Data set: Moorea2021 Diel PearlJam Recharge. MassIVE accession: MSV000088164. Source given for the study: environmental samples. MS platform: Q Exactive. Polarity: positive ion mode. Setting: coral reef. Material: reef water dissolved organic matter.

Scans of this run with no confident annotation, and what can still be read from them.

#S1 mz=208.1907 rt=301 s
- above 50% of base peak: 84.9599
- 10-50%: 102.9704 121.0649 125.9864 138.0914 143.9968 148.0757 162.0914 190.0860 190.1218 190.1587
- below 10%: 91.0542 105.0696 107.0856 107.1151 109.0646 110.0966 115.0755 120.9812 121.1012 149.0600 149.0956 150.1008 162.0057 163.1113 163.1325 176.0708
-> Tentative composition C10H26NO3+. This spectrum alone may not be enough to confirm it. Much of the strong signal is not assigned to this ion.

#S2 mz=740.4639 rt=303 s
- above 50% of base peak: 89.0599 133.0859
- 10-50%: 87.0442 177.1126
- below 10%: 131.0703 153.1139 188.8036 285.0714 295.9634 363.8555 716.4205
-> Likely HO-PEG16-OH, OCCOCCOCCOCCOCCOCCOCCOCCOCCOCCOCCOCCOCCOCCOCCOCCO (C32H66O17, [M+NH4]+). Likely class: Organooxygen compounds. (p = 0.82).
Peaks: 177.1126: C8H17O4+; 133.0859: C6H13O3+; 131.0703: C6H11O3+; 89.0599: C4H9O2+; 87.0442: C4H7O2+
Structure candidates for C32H66O17 [M+NH4]+, most likely first: HO-PEG16-OH, OCCOCCOCCOCCOCCOCCOCCOCCOCCOCCOCCOCCOCCOCCOCCOCCO, p=0.82; other, p=0.18

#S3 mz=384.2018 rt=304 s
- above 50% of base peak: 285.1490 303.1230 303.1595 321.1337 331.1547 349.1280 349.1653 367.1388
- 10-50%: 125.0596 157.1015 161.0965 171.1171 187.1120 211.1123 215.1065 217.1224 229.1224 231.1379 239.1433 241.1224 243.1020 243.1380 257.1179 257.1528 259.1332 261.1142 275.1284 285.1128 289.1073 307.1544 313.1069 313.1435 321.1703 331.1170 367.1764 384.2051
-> C19H30NO7+; most likely C19H26O7 as [M+NH4]+. No structure assigned. (p = 0.98).
Peaks: 384.2051: C19H30NO7+ precursor; 367.1764: C19H27O7+ loss of NH3; 349.1653: C19H25O6+ loss of H2O + NH3; 331.1547: C19H23O5+ loss of 2 H2O + NH3; 321.1703: C18H25O5+ loss of CH5NO2; 321.1337: C17H21O6+ loss of C2H9NO; 313.1435: C19H21O4+ loss of H9NO3; 307.1544: C17H23O5+ loss of C2H7NO2; 303.1595: C18H23O4+ loss of CH7NO3; 303.1230: C17H19O5+ loss of C2H11NO2; 289.1073: C16H17O5+ loss of C3H13NO2; 285.1490: C18H21O3+ loss of CH9NO4; 285.1128: C17H17O4+ loss of C2H13NO3; 275.1284: C16H19O4+; 259.1332: C16H19O3+; 257.1179: C16H17O3+; 243.1380: C16H19O2+; 241.1224: C16H17O2+; 239.1433: C17H19O+; 231.1379: C15H19O2+; 217.1224: C14H17O2+; 211.1123: C15H15O+; 187.1120: C13H15O+; 171.1171: C13H15+; 161.0965: C11H13O+; 157.1015: C12H13+; 125.0596: C7H9O2+

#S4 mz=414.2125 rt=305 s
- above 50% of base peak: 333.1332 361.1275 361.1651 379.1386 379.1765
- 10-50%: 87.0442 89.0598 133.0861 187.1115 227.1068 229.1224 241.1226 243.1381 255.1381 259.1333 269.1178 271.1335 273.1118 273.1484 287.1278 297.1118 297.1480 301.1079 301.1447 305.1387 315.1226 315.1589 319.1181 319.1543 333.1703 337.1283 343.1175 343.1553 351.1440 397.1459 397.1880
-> C20H32NO8+; most likely C20H28O8 as [M+NH4]+. No structure assigned. (p = 0.97).
Peaks: 379.1765: C20H27O7+ loss of H2O + NH3; 361.1651: C20H25O6+ loss of 2 H2O + NH3; 351.1440: C18H23O7+ loss of C2H9NO; 343.1553: C20H23O5+ loss of H9NO3; 337.1283: C17H21O7+ loss of C3H11NO; 333.1703: C19H25O5+ loss of CH7NO3; 333.1332: C18H21O6+ loss of C2H11NO2; 319.1543: C18H23O5+ loss of C2H9NO3; 319.1181: C17H19O6+ loss of C3H13NO2; 315.1589: C19H23O4+ loss of CH9NO4; 315.1226: C18H19O5+ loss of C2H13NO3; 305.1387: C17H21O5+; 301.1447: C18H21O4+; 301.1079: C17H17O5+; 297.1480: C19H21O3+; 297.1118: C18H17O4+; 287.1278: C17H19O4+; 273.1484: C17H21O3+; 271.1335: C17H19O3+; 269.1178: C17H17O3+; 255.1381: C17H19O2+; 227.1068: C15H15O2+; 187.1115: C13H15O+; 133.0861: C6H13O3+; 89.0598: C4H9O2+; 87.0442: C4H7O2+

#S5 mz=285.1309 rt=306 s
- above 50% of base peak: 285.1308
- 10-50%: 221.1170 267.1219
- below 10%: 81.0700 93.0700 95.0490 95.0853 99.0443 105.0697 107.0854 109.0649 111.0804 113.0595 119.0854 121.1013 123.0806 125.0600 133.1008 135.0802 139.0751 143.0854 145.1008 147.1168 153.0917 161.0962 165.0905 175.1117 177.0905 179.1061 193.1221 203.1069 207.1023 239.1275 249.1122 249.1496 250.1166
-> C12H22NaO6+; most likely C12H22O6 as [M+Na]+. No structure assigned. Another ion of the same compound would help confirm this. (p = 0.91).
Peaks: 285.1308: C12H22NaO6+ precursor; 207.1023: C12H15O3+ loss of H7NaO3; 193.1221: C12H17O2+ loss of H5NaO4; 179.1061: C11H15O2+; 177.0905: C11H13O2+; 165.0905: C10H13O2+; 161.0962: C11H13O+; 153.0917: C9H13O2+; 147.1168: C11H15+; 145.1008: C11H13+; 143.0854: C11H11+; 139.0751: C8H11O2+; 135.0802: C9H11O+; 133.1008: C10H13+; 125.0600: C7H9O2+; 123.0806: C8H11O+; 121.1013: C9H13+; 119.0854: C9H11+; 113.0595: C6H9O2+; 111.0804: C7H11O+; 109.0649: C7H9O+; 107.0854: C8H11+; 105.0697: C8H9+; 99.0443: C5H7O2+; 95.0853: C7H11+; 95.0490: C6H7O+; 93.0700: C7H9+; 81.0700: C6H9+

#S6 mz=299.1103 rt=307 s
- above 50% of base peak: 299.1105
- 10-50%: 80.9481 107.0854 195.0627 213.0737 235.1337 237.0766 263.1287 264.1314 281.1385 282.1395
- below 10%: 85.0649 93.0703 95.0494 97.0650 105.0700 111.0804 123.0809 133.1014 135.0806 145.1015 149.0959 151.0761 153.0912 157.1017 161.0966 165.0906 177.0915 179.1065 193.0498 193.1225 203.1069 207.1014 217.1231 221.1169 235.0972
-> Tentative composition C12H20NaO7+. (p = 0.64).
Peaks: 299.1105: C12H20NaO7+ precursor; 213.0737: C8H14NaO5+ loss of C4H6O2; 207.1014: C12H15O3+ loss of H5NaO4; 195.0627: C8H12NaO4+; 193.0498: C10H9O4+; 179.1065: C11H15O2+; 177.0915: C11H13O2+; 165.0906: C10H13O2+; 161.0966: C11H13O+; 157.1017: C12H13+; 153.0912: C9H13O2+; 151.0761: C9H11O2+; 149.0959: C10H13O+; 145.1015: C11H13+; 135.0806: C9H11O+; 133.1014: C10H13+; 123.0809: C8H11O+; 111.0804: C7H11O+; 107.0854: C8H11+; 105.0700: C8H9+; 97.0650: C6H9O+; 95.0494: C6H7O+; 93.0703: C7H9+; 85.0649: C5H9O+

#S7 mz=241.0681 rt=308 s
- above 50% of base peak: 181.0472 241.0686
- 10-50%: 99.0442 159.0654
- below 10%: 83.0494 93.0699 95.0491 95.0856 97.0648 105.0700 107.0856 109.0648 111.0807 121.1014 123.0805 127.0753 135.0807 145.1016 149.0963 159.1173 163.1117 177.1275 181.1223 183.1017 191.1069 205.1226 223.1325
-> C9H14NaO6+; most likely C9H14O6 as [M+Na]+. No structure assigned. (p = 0.80).
Peaks: 241.0686: C9H14NaO6+ precursor; 181.0472: C7H10NaO4+ loss of C2H4O2; 159.0654: C7H11O4+ loss of C2H3NaO2; 127.0753: C7H11O2+; 123.0805: C8H11O+; 109.0648: C7H9O+; 99.0442: C5H7O2+; 97.0648: C6H9O+
Structure candidates for C9H14O6 [M+Na]+, most likely first: triacetin, CC(=O)OCC(COC(C)=O)OC(C)=O, p=0.32; other, p=0.68

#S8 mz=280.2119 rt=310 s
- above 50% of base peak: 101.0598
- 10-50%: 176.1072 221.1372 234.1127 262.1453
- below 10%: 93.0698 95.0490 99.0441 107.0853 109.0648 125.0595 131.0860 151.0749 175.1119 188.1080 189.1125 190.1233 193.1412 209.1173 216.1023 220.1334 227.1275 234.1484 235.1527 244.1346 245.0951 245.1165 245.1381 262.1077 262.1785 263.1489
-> C13H30NO5+; most likely C13H26O5 as [M+NH4]+. No structure assigned. (p = 0.72).
Peaks: 151.0749: C9H11O2+; 101.0598: C5H9O2+; 99.0441: C5H7O2+; 95.0490: C6H7O+

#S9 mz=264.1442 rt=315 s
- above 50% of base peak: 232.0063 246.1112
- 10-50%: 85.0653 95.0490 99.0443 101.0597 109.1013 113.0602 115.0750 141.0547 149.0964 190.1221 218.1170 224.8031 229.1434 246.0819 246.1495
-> Composition C11H22NO6+; not identified further. A better scan would help confirm this.

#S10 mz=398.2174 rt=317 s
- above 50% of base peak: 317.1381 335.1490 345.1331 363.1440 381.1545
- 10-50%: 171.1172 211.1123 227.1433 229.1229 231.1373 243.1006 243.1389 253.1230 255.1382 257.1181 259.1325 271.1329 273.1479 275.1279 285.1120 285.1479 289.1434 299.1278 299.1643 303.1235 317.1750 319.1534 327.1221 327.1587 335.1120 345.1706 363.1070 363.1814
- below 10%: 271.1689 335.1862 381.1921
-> C20H32NO7+; most likely C20H28O7 as [M+NH4]+. No structure assigned. (p = 0.94).
Peaks: 381.1921: C20H29O7+ loss of NH3; 363.1814: C20H27O6+ loss of H2O + NH3; 345.1706: C20H25O5+ loss of 2 H2O + NH3; 335.1862: C19H27O5+ loss of CH5NO2; 335.1490: C18H23O6+ loss of C2H9NO; 327.1587: C20H23O4+ loss of H9NO3; 319.1534: C18H23O5+ loss of C2H9NO2; 317.1750: C19H25O4+ loss of CH7NO3; 317.1381: C18H21O5+ loss of C2H11NO2; 303.1235: C17H19O5+ loss of C3H13NO2; 299.1643: C19H23O3+ loss of CH9NO4; 299.1278: C18H19O4+ loss of C2H13NO3; 289.1434: C17H21O4+; 285.1479: C18H21O3+; 285.1120: C17H17O4+; 273.1479: C17H21O3+; 271.1689: C18H23O2+; 271.1329: C17H19O3+; 255.1382: C17H19O2+; 253.1230: C17H17O2+; 231.1373: C15H19O2+; 211.1123: C15H15O+; 171.1172: C13H15+

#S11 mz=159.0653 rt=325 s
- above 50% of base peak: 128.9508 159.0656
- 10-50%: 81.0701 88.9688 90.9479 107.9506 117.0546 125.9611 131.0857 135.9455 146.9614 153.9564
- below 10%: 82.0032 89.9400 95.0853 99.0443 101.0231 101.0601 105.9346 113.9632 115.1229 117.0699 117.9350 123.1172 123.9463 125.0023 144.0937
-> Reads as inorganic or metal-containing ion. (p = 0.80)

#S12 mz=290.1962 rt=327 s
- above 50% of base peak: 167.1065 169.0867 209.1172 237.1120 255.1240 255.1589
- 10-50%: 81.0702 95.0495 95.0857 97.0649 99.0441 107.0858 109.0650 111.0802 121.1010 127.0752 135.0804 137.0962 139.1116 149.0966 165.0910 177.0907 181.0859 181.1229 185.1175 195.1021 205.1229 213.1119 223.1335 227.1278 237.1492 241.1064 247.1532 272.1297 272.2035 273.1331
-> Tentative composition C14H28NO5+. This spectrum alone may not be enough to confirm it. (p = 0.68).
Peaks: 255.1589: C14H23O4+ loss of H2O + NH3; 237.1492: C14H21O3+ loss of 2 H2O + NH3; 227.1278: C12H19O4+ loss of C2H9NO; 223.1335: C13H19O3+ loss of CH9NO2; 213.1119: C11H17O4+ loss of C3H11NO; 209.1172: C12H17O3+ loss of C2H11NO2; 205.1229: C13H17O2+ loss of CH11NO3; 195.1021: C11H15O3+ loss of C3H13NO2; 185.1175: C10H17O3+; 181.1229: C11H17O2+; 177.0907: C11H13O2+; 149.0966: C10H13O+; 139.1116: C9H15O+; 137.0962: C9H13O+; 135.0804: C9H11O+; 127.0752: C7H11O2+; 121.1010: C9H13+; 111.0802: C7H11O+; 109.0650: C7H9O+; 107.0858: C8H11+; 99.0441: C5H7O2+; 97.0649: C6H9O+; 95.0857: C7H11+; 95.0495: C6H7O+; 81.0702: C6H9+

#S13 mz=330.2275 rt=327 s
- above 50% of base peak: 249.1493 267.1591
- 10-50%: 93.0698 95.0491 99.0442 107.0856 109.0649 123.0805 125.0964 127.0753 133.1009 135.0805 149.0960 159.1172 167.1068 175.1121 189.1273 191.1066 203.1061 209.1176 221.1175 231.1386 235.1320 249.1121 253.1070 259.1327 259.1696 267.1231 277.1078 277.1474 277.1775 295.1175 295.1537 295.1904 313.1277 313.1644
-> Tentatively Arteether, CCOC1OC2OC3(C)CCC4C(C)CCC(C1C)C24OO3 or a related isomer (C17H28O5, [M+NH4]+). (p = 0.60).
Peaks: 295.1904: C17H27O4+ loss of H2O + NH3; 267.1591: C15H23O4+ loss of C2H9NO; 259.1696: C17H23O2+ loss of H9NO3; 249.1493: C15H21O3+ loss of C2H11NO2; 231.1386: C15H19O2+ loss of C2H13NO3; 175.1121: C12H15O+; 167.1068: C10H15O2+; 159.1172: C12H15+; 149.0960: C10H13O+; 135.0805: C9H11O+; 133.1009: C10H13+; 127.0753: C7H11O2+; 125.0964: C8H13O+; 123.0805: C8H11O+; 109.0649: C7H9O+; 107.0856: C8H11+; 99.0442: C5H7O2+; 95.0491: C6H7O+; 93.0698: C7H9+
Structure candidates for C17H28O5 [M+NH4]+, most likely first: Arteether, CCOC1OC2OC3(C)CCC4C(C)CCC(C1C)C24OO3, p=0.20; other, p=0.80

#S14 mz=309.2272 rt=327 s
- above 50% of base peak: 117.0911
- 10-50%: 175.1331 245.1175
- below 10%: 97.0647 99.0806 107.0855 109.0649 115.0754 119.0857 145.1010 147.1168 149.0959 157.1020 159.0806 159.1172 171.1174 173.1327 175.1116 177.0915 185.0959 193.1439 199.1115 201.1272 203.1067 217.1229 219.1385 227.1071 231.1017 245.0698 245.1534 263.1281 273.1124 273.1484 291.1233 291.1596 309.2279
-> Tentatively PPG (5), CC(O)COC(C)COC(C)COC(C)COC(C)CO or a related isomer (C15H32O6, [M+H]+). (p = 0.57).
Peaks: 309.2279: C15H33O6+ precursor; 175.1331: C9H19O3+; 159.1172: C12H15+; 147.1168: C11H15+; 145.1010: C11H13+; 117.0911: C6H13O2+; 115.0754: C6H11O2+; 109.0649: C7H9O+; 99.0806: C6H11O+
Structure candidates for C15H32O6 [M+H]+, most likely first: PPG (5), CC(O)COC(C)COC(C)COC(C)COC(C)CO, p=0.21; CC(O)COC(C)COCC(C)OCC(C)OCC(C)O, p=0.07; other, p=0.72

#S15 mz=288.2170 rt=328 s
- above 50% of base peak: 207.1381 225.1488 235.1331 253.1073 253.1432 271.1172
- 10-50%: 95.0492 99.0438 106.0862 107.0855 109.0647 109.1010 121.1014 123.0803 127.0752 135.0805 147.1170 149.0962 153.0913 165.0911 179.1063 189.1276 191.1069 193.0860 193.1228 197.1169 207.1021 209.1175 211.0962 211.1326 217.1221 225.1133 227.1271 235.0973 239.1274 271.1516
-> Composition C15H30NO4+; not identified further.

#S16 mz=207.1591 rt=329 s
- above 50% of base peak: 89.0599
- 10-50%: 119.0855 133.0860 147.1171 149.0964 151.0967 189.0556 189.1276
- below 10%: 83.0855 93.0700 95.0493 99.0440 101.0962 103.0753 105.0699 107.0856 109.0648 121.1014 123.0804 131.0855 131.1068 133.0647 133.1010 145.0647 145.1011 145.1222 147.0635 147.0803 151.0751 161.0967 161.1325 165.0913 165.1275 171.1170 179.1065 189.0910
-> Tentatively Triethylene glycol monobutyl ether, CCCCOCCOCCOCCO or a related isomer (C10H22O4, [M+H]+). Likely class: Organooxygen compounds. (p = 0.62).
Peaks: 151.0967: C6H15O4+ loss of C4H8; 133.0860: C6H13O3+ loss of C4H10O; 131.1068: C7H15O2+ loss of C3H8O2; 123.0804: C8H11O+ loss of C2H12O3; 121.1014: C9H13+ loss of CH10O4; 119.0855: C9H11+ loss of CH12O4; 109.0648: C7H9O+ loss of C3H14O3; 107.0856: C8H11+; 105.0699: C8H9+; 103.0753: C5H11O2+; 101.0962: C6H13O+; 93.0700: C7H9+; 89.0599: C4H9O2+
